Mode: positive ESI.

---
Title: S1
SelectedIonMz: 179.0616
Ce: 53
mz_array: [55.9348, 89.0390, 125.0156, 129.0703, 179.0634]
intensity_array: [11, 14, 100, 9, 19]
label: [null, "C7H5+ loss of C4H7Cl", "C7H6Cl+ loss of C4H6", "C10H9+ loss of CH3Cl", "C11H12Cl+ precursor"]
Call: Tentative composition C11H12Cl+. (p = 0.69). RT 21.2 min.
Structure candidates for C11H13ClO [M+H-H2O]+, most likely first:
0.13 1-(4-chlorophenyl)cyclopentan-1-ol, OC1(c2ccc(Cl)cc2)CCCC1
0.06 1-(2-chlorophenyl)cyclopentan-1-ol, OC1(c2ccccc2Cl)CCCC1
0.81 not listed

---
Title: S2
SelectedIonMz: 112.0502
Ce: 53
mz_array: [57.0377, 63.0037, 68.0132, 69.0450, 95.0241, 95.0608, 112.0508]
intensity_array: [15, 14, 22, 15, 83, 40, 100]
label: [null, null, "C3H2NO+ loss of CH4N2", "C3H5N2+ loss of HNCO", "C4H3N2O+ loss of NH3", null, "C4H6N3O+ precursor"]
Call: [M+H]+ of C4H5N3O, probably Cytosine, N=c1ccnc(O)[nH]1. Class: Diazines. (p = 0.74). RT 22.6 min.
Structure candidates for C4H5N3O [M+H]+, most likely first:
0.74 Cytosine, N=c1ccnc(O)[nH]1
0.26 not listed

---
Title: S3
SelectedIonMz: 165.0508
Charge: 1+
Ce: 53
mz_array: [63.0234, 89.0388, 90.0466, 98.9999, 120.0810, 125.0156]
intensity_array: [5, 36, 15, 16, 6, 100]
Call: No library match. No confident formula. The spectrum may be mixed. RT 22.9 min.

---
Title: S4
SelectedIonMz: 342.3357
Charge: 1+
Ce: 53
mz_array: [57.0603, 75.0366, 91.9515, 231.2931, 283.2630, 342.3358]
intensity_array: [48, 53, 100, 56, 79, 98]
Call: Tentative composition C21H44NO2+. RT 26.9 min.

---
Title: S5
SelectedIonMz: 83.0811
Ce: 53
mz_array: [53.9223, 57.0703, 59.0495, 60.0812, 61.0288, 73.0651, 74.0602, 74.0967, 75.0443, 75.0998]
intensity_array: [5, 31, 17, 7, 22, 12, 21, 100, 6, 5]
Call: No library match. No confident formula. The spectrum may be mixed. RT 29.2 min.

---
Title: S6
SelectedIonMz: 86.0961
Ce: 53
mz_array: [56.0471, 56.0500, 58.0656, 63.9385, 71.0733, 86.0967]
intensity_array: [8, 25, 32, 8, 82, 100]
label: [null, "C3H6N+ loss of C2H6", "C3H8N+ loss of C2H4", null, null, "C5H12N+ precursor"]
Call: Ion C5H12N+, likely [M+H]+ of C5H11N; structure open. (p = 0.86) The spectrum may be mixed. RT 32.9 min.
Structure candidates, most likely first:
0.38 diethyl(methanidylidene)azanium, [CH-]=[N+](CC)CC as [M+H]+
0.04 n,n,n-trimethylethenaminium, C=C[N+](C)(C)C as [M]+
0.58 not listed

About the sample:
Organism: Rattus norvegicus
MS platform: Thermo Q Exactive Orbitrap
Run details: material: serum; health: chronic social isolation (depression model); treatment: fluoxetine; dose: 15 mg/kg/day; time: 3 weeks treatment; chromatography: HILIC; SeQuant ZIC-HILIC (150 x 2.1mm,5um)
Title: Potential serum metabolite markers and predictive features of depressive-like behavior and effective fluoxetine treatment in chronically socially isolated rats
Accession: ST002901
